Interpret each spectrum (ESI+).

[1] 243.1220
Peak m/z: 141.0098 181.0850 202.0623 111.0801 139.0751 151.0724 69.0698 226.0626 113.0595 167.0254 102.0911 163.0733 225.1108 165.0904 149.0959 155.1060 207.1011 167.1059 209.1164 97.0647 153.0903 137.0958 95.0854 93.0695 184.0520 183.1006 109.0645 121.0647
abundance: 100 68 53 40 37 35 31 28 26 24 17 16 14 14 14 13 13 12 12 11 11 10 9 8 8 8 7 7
label: - [C10H13O3+ (C2H6O2 lost)] - [C7H11O+ (C5H8O4 lost)] [C8H11O2+ (C4H8O3 lost)] - [C5H9+ (C7H10O5 lost)] - [C6H9O2+ (C6H10O3 lost)] - - - [C12H17O4+ (H2O lost)] [C10H13O2+ (C2H6O3 lost)] [C10H13O+ (C2H6O4 lost)] [C9H15O2+ (C3H4O3 lost)] [C12H15O3+ (2 H2O lost)] [C10H15O2+ (C2H4O3 lost)] - [C6H9O+ (C6H10O4 lost)] [C9H13O2+ (C3H6O3 lost)] [C9H13O+ (C3H6O4 lost)] [C7H11+ (C5H8O5 lost)] [C7H9+ (C5H10O5 lost)] - [C10H15O3+ (C2H4O2 lost)] [C7H9O+ (C5H10O4 lost)] [C8H9O+ (C4H10O4 lost)]
Which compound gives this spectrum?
Ion C12H19O5+, likely [M+H]+ of C12H18O5; structure open. Retention time: 143 s.

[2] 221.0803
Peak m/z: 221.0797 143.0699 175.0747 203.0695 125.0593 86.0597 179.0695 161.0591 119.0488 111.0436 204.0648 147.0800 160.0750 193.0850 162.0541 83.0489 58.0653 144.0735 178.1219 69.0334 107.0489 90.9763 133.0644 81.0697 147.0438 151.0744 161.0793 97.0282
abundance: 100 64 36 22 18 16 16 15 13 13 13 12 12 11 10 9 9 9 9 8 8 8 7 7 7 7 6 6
label: [precursor] - [C11H11O2+ (CH2O2 lost)] [C12H11O3+ (H2O lost)] [C7H9O2+ (C5H4O2 lost)] - [C10H11O3+ (C2H2O lost)] [C10H9O2+ (C2H4O2 lost)] [C8H7O+ (C4H6O3 lost)] [C6H7O2+ (C6H6O2 lost)] - [C10H11O+ (C2H2O3 lost)] - [C11H13O3+ (CO lost)] - [C5H7O+ (C7H6O3 lost)] - - - [C4H5O+ (C8H8O3 lost)] [C7H7O+ (C5H6O3 lost)] - [C9H9O+ (C3H4O3 lost)] [C6H9+ (C6H4O4 lost)] [C9H7O2+ (C3H6O2 lost)] [C9H11O2+ (C3H2O2 lost)] - [C5H5O2+ (C7H8O2 lost)]
Annotation?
The ion is C12H13O4+. This scan alone may not settle the call. Retention time: 144 s.

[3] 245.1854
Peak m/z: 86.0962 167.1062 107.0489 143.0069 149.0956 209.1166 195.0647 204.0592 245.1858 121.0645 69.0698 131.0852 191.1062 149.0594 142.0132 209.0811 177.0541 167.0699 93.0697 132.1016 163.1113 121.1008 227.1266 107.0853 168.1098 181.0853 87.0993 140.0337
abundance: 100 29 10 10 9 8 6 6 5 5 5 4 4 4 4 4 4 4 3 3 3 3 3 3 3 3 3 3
label: [C5H12N+ (C7H13NO3 lost)] [C10H15O2+ (C2H10N2O lost)] [C7H7O+ (C5H18N2O2 lost)] - [C10H13O+ (C2H12N2O2 lost)] - - - [precursor] [C8H9O+ (C4H16N2O2 lost)] [C5H9+ (C7H16N2O3 lost)] [C10H11+ (C2H14N2O3 lost)] - - - - - - - - - - - - - - - -
Annotation?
[M+H]+ of C12H24N2O3; a weak lead is Leucylleucine, CC(C)CC(N)C(=O)NC(CC(C)C)C(=O)O or something close to it. Retention time: 143 s.
Possible structures for C12H24N2O3 [M+H]+ (probability): Leucylleucine, CC(C)CC(N)C(=O)NC(CC(C)C)C(=O)O, p=0.22; H-Leu-Ile-OH, CCC(C)C(NC(=O)C(N)CC(C)C)C(=O)O, p=0.07; H-Ile-Leu-OH, CCC(C)C(N)C(=O)NC(CC(C)C)C(=O)O, p=0.03; none of these, p=0.68

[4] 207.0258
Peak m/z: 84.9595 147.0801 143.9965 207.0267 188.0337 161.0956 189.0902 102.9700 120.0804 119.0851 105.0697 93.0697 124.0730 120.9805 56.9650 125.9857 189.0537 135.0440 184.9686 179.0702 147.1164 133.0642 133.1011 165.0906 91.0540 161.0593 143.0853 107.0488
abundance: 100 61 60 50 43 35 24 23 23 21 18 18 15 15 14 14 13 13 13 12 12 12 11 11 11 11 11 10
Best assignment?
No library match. No confident formula. By mass alone: 107.0488 C7H7O+. Retention time: 144 s.

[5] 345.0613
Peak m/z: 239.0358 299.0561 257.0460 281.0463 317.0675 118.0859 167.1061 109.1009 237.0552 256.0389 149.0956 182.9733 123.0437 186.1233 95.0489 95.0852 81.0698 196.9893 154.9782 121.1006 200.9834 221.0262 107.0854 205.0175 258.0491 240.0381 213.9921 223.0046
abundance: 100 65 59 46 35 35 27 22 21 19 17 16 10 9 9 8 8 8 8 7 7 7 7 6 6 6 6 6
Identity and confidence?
Probably not a sample metabolite as such: iron adduct ion, FeC13H21O7+. Retention time: 136 s.

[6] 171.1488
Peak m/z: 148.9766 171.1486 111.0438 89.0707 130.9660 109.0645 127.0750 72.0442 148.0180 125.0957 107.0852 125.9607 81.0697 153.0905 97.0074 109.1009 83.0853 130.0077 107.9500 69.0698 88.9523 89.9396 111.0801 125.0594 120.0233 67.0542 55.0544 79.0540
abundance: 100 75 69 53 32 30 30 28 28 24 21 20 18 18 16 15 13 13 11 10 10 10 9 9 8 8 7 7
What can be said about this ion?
The ion is C9H19N2O+. This scan alone may not settle the call. Some main peaks are unassigned, so the spectrum may be mixed. Retention time: 135 s.

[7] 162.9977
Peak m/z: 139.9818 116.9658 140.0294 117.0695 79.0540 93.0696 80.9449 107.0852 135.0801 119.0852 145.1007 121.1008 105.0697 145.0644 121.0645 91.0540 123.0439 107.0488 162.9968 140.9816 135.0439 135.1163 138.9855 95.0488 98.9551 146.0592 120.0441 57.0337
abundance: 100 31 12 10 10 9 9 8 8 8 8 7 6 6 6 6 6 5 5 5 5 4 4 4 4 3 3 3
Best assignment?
Reads as inorganic or metal-containing ion. This scan alone may not settle the call. Retention time: 141 s.

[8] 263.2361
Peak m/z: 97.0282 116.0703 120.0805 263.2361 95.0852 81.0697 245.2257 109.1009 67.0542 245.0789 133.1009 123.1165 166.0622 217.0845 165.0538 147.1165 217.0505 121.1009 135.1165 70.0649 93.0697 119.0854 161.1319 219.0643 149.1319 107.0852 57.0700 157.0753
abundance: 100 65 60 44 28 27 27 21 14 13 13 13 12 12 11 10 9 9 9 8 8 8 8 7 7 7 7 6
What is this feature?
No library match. No confident formula. Losses from the precursor: H2O to 245.2257. By mass alone: 161.1319 C12H17+, 149.1319 C11H17+, 135.1165 C10H15+, 123.1165 C9H15+, 119.0854 C9H11+, 109.1009 C8H13+, 107.0852 C8H11+, 95.0852 C7H11+, 93.0697 C7H9+, 81.0697 C6H9+, 67.0542 C5H7+, 57.0700 C4H9+. Retention time: 136 s.

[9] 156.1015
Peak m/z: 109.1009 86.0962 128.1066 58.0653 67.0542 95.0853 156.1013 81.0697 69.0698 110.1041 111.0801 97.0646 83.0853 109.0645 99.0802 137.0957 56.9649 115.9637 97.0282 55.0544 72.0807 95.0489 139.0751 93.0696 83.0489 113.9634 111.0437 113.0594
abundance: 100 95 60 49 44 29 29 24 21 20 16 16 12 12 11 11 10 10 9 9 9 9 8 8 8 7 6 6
label: - - - - [C5H7+ (C3H7NO2 lost)] [C7H11+ (CH3NO2 lost)] [precursor] [C6H9+ (C2H5NO2 lost)] [C5H9+ (C3H5NO2 lost)] - [C7H11O+ (CH3NO lost)] [C6H9O+ (C2H5NO lost)] [C6H11+ (C2H3NO2 lost)] [C7H9O+ (CH5NO lost)] [C6H11O+ (C2H3NO lost)] - - - [C5H5O2+ (C3H9N lost)] [C4H7+ (C4H7NO2 lost)] - [C6H7O+ (C2H7NO lost)] [C8H11O2+ (NH3 lost)] [C7H9+ (CH5NO2 lost)] [C5H7O+ (C3H7NO lost)] - [C6H7O2+ (C2H7N lost)] [C6H9O2+ (C2H5N lost)]
Best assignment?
The ion is C8H14NO2+. Retention time: 145 s.

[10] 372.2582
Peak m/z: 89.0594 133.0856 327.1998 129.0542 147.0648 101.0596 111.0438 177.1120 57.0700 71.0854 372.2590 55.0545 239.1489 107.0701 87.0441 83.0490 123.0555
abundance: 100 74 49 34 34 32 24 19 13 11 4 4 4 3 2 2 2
label: [C4H9O2+] - [C14H31O8+ (C2H7N lost)] [C6H9O3+] [C6H11O4+] [C5H9O2+] [C6H7O2+] [C8H17O4+ (C8H21NO4 lost)] [C4H9+] [C5H11+] [precursor] [C4H7+] - - - - -
Identity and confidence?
Ion C16H38NO8+, likely [M+NH4]+ of C16H34O8; structure open. Class: Organooxygen compounds. This scan alone may not settle the call. Retention time: 147 s.
Possible structures for C16H34O8 [M+NH4]+ (probability): CCOCCOCCOCCOCCOCCOCCOCCO, p=0.16; none of these, p=0.84

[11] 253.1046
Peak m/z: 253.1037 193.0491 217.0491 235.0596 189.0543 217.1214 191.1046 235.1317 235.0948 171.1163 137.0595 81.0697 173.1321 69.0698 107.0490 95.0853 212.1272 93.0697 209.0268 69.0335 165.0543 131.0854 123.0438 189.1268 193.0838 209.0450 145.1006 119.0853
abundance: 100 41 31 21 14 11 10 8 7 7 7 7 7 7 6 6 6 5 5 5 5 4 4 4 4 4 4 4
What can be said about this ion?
Best ion formula, uncertain: C11H18NaO5+. Another ion of the same compound would help confirm this. Some main peaks are unassigned, so the spectrum may be mixed. Retention time: 147 s.

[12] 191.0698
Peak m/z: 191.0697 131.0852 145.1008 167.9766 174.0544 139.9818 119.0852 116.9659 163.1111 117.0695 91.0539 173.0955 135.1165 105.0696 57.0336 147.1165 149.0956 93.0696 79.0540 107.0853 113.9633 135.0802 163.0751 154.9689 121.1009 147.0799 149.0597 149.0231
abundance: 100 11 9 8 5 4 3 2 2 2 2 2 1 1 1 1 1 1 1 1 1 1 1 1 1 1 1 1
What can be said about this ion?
Best ion formula, uncertain: C11H11O3+. This scan alone may not settle the call. Retention time: 132 s.

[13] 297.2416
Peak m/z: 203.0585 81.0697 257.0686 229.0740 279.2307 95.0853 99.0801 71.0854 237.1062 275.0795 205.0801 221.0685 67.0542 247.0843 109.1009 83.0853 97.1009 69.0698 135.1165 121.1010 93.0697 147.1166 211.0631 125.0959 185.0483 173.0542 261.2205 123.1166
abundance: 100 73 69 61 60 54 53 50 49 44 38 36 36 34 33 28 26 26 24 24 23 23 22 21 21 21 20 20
label: - [C6H9+] - - [C18H31O2+ (H2O lost)] [C7H11+] [C6H11O+ (C12H22O2 lost)] [C5H11+] - - - - [C5H7+] - [C8H13+ (C10H20O3 lost)] [C6H11+] [C7H13+] [C5H9+] [C10H15+ (C8H18O3 lost)] - [C7H9+] - - [C8H13O+ (C10H20O2 lost)] - - [C18H29O+ (2 H2O lost)] [C9H15+ (C9H18O3 lost)]
Identity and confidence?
The ion is C18H33O3+. Retention time: 146 s.

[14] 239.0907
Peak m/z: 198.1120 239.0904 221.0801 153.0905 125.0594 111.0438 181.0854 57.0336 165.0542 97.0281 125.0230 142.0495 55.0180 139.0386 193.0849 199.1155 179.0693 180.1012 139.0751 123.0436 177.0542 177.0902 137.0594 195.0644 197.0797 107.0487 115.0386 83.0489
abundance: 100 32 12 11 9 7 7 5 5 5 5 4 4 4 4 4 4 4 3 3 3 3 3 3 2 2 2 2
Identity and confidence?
Ion C12H15O5+, likely [M+H]+ of C12H14O5; structure open. Some main peaks are unassigned, so the spectrum may be mixed. Retention time: 134 s.

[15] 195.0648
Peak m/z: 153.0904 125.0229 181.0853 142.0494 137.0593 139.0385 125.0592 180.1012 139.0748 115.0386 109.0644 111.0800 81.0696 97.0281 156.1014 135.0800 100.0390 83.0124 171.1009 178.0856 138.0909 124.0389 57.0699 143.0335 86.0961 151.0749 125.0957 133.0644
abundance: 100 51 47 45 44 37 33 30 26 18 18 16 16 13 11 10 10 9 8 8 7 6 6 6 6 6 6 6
label: - [C6H5O3+ (C4H6O lost)] - - [C8H9O2+ (C2H2O2 lost)] [C7H7O3+ (C3H4O lost)] [C7H9O2+ (C3H2O2 lost)] - [C8H11O2+ (C2O2 lost)] [C5H7O3+ (C5H4O lost)] [C7H9O+ (C3H2O3 lost)] [C7H11O+ (C3O3 lost)] [C6H9+ (C4H2O4 lost)] [C5H5O2+ (C5H6O2 lost)] - - - [C4H3O2+ (C6H8O2 lost)] - - - - - [C6H7O4+ (C4H4 lost)] - [C9H11O2+ (CO2 lost)] - [C9H9O+ (CH2O3 lost)]
Identity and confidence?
Ion C10H11O4+, likely [M+H]+ of C10H10O4; structure open. Retention time: 140 s.

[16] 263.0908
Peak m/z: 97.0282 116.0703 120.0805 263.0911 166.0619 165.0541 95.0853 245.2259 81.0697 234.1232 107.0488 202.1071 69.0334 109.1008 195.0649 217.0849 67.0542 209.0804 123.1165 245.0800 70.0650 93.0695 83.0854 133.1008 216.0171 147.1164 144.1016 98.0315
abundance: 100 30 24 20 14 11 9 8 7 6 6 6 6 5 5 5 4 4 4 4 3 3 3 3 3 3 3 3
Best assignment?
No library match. No confident formula. By mass alone: 120.0805 C8H10N+, 116.0703 C5H10NO2+, 109.1008 C8H13+, 107.0488 C7H7O+, 97.0282 C5H5O2+, 95.0853 C7H11+, 81.0697 C6H9+, 69.0334 C4H5O+. Commonly read as 120.0805 (phenylalanine immonium), though other structures fit. Retention time: 143 s.

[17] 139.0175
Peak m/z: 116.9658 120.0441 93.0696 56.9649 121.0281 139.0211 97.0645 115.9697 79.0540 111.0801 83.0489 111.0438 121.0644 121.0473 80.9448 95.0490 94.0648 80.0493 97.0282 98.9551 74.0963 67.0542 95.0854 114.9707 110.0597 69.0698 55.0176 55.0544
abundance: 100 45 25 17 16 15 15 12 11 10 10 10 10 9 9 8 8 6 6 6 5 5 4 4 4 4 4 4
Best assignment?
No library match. No confident formula. Retention time: 148 s.

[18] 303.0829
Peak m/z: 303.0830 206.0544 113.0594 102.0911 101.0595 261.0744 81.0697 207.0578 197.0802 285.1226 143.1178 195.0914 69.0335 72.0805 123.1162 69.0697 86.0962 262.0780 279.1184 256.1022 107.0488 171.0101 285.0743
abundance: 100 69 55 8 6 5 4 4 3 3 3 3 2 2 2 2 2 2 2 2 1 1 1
label: [precursor] [C9H11NaO4+•] [C6H9O2+ (C8H7NaO4 lost)] - [C5H9O2+] [C14H13O5+ (H3NaO lost)] [C6H9+] - [C10H13O4+ (C4H3NaO2 lost)] - - - - - - - - - - - - - -
Annotation?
Ion C14H16NaO6+, likely [M+Na]+ of C14H16O6; structure open. Retention time: 141 s.

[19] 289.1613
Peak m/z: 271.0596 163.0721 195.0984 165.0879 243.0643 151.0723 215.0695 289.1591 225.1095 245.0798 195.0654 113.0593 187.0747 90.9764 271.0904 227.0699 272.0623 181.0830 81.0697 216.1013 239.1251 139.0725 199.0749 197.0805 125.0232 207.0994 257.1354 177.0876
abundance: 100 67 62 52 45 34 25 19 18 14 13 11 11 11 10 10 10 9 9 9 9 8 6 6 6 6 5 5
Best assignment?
Ion C10H21N6O4+, likely [M+H]+ of C10H20N6O4; structure open. Retention time: 147 s.

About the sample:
Organism: Alternaria
MS platform: Q Exactive
Extract: ethyl acetate
Time: 3 weeks
Method: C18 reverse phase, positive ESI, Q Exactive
Material: fungal culture extract
Data set: Chemical and Genetic Fungal Diversity
